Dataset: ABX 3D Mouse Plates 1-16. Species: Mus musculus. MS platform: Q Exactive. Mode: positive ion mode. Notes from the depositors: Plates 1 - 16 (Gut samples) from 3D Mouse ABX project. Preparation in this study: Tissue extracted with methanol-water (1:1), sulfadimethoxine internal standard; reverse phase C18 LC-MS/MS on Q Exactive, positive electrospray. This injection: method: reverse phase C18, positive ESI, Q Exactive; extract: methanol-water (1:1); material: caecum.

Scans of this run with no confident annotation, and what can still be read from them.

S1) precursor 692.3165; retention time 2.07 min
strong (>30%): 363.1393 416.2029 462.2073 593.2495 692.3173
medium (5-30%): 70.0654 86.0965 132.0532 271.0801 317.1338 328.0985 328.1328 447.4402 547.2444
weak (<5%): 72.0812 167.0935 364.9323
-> Ion formula probably C28H47N9NaO8S+.
Peak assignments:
  70.0654 C4H8N+
  72.0812 C4H10N+
  86.0965 C5H12N+
  132.0532 C5H7N3Na+
  167.0935 C7H11N4O+
  692.3173 C28H47N9NaO8S+ precursor

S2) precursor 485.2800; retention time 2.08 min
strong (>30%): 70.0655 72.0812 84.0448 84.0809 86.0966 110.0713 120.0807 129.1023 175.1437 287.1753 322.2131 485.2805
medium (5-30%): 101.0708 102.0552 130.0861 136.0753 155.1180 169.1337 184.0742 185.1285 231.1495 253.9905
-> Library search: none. Formula candidates: C23H41N4O5S+ 0.08. Fragments with one fitting formula: 155.1180 C8H15N2O+, 129.1023 C6H13N2O+, 120.0807 C8H10N+, 110.0713 C5H8N3+, 102.0552 C4H8NO2+, 101.0708 C4H9N2O+, 86.0966 C5H12N+, 84.0809 C5H10N+, 84.0448 C4H6NO+, 72.0812 C4H10N+, 70.0655 C4H8N+.

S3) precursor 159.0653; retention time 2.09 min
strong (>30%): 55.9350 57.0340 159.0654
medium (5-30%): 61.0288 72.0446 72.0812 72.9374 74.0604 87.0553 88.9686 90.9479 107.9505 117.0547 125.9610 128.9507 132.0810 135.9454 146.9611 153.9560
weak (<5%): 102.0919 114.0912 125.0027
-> Ion formula probably C7H11O4+.
